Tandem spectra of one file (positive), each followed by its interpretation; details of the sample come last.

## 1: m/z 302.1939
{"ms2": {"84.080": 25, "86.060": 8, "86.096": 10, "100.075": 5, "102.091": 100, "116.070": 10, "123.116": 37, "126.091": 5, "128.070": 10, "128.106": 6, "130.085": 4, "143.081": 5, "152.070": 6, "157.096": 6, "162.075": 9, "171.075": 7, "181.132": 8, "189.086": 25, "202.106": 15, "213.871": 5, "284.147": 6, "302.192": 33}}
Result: Small ions: 123.116 C9H15+, 116.070 C5H10NO2+, 102.091 C5H12NO+, 86.096 C5H12N+, 86.060 C4H8NO+, 84.080 C5H10N+. The spectrum may be mixed. Elutes at 33 s. Energy setting: 27.

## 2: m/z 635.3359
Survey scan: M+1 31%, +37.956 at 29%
{"ms2": {"78.967": 4, "86.096": [10, "C5H12N+"], "104.106": [5, "C5H14NO+"], "116.070": [18, "C5H10NO2+"], "117.073": 4, "129.101": 4, "156.041": 4, "159.208": 4, "183.147": [6, "C10H19N2O+"], "211.143": [7, "C11H19N2O2+"], "217.117": [25, "C9H17N2O4+"], "222.986": 5, "244.127": 4, "296.158": [13, "C14H22N3O4+"], "314.169": [100, "C14H24N3O5+"], "391.231": 8, "427.251": [5, "C20H35N4O6+"], "461.503": 4, "469.676": 5, "471.985": 4}}
Result: C30H47N6O9+; most likely C30H46N6O9 as [M+H]+. No structure assigned. (p = 0.89). Elutes at 37 s. Energy setting: 27.
Chance of each structure for C30H46N6O9 [M+H]+: CC(C)CC(NC(=O)C1CCCN1C(=O)C1CCC(=O)N1)C(=O)N1CCCC1C(=O)N1CCCC1C(=O)NC(C(=O)O)C(C)O (in silico): 13%; CCC(C)C(NC(=O)C1CCCN1C(=O)C1CCC(=O)N1)C(=O)N1CCCC1C(=O)N1CCCC1C(=O)NC(C(=O)O)C(C)O (in silico): 3%; none of these: 84%

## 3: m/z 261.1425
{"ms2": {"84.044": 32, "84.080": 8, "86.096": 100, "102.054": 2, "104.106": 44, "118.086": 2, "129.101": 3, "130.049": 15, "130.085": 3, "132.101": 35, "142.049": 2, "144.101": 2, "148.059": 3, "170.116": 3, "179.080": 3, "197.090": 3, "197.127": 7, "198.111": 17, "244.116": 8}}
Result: Small ions: 132.101 C6H14NO2+, 130.049 C5H8NO3+, 104.106 C5H14NO+, 86.096 C5H12N+, 84.080 C5H10N+, 84.044 C4H6NO+. The spectrum may be mixed. Elutes at 38 s. Energy setting: 27.

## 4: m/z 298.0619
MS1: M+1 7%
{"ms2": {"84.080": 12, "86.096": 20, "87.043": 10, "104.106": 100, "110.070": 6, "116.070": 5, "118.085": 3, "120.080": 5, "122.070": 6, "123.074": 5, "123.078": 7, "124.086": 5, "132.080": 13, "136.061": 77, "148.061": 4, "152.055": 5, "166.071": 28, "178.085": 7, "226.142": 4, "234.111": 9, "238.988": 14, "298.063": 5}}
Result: Precursor loses C3H9N to 238.988. Small ions: 132.080 C9H10N+, 110.070 C5H8N3+, 87.043 C4H7O2+, 86.096 C5H12N+, 84.080 C5H10N+. Elutes at 40 s. Energy setting: 27.

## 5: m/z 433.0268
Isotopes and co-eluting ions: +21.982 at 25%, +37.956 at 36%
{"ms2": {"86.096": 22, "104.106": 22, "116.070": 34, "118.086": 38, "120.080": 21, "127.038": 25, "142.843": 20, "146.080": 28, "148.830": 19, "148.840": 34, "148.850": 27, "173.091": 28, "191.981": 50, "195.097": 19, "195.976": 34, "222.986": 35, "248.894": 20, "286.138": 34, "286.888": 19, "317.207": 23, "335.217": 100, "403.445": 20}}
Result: Small ions: 173.091 C7H13N2O3+, 146.080 C6H12NO3+, 120.080 C8H10N+, 118.086 C5H12NO2+, 116.070 C5H10NO2+, 104.106 C5H14NO+, 86.096 C5H12N+. Elutes at 41 s. Energy setting: 27.

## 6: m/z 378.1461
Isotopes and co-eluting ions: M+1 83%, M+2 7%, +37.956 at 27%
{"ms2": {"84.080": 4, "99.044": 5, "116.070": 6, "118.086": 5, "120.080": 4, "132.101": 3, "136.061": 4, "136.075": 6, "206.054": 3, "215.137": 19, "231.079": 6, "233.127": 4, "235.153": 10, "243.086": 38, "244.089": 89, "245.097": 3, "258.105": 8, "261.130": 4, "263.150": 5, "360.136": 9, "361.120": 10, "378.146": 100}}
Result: Small ions: 136.075 C8H10NO+, 118.086 C5H12NO2+, 116.070 C5H10NO2+, 99.044 C5H7O2+. Elutes at 43 s. Energy setting: 27.

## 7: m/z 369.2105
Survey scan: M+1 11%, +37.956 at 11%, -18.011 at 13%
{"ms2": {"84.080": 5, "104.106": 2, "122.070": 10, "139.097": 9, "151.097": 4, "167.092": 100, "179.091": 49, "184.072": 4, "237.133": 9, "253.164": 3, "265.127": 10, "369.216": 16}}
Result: Candidate ion formulas, none certain: C15H30N4NaO5+ (92% of fragment height). Small ions: 139.097 C6H11N4+, 122.070 C6H8N3+, 84.080 C5H10N+. Elutes at 43 s. Energy setting: 27.

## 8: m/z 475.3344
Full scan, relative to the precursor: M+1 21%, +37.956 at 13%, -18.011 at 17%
{"ms2": {"84.080": [7, "C5H10N+"], "116.070": [9, "C5H10NO2+"], "128.070": [14, "C6H10NO2+"], "130.085": [20, "C6H12NO2+"], "139.111": [14, "C9H15O+"], "147.112": [14, "C6H15N2O2+"], "155.106": [11, "C9H15O2+"], "173.116": [11, "C9H17O3+"], "189.122": [38, "C8H17N2O3+"], "195.137": [10, "C12H19O2+"], "211.132": [21, "C12H19O3+"], "222.028": 7, "223.132": [7, "C13H19O3+"], "271.200": [100, "C14H27N2O3+"], "275.198": 19, "277.215": 19, "293.209": 92, "295.224": [22, "C18H31O3+"], "311.220": [47, "C18H31O4+"], "343.220": [37, "C17H31N2O5+"], "457.326": [8, "C24H45N2O6+"], "475.336": [39, "C24H47N2O7+ precursor"]}}
Result: Tentative composition C24H47N2O7+. (p = 0.59). Elutes at 44 s. Energy setting: 27.

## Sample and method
Source: Helicoverpa armigera
MS platform: Thermo Fusion Tribrid Orbitrap
Study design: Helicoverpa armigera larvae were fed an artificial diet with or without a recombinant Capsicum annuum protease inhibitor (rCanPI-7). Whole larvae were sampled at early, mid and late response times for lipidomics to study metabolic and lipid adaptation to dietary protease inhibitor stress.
Medium: artificial diet
Material: whole larvae
Treatment: artificial diet (control)
Time: late response (48 h)
Method: positive mode
Study: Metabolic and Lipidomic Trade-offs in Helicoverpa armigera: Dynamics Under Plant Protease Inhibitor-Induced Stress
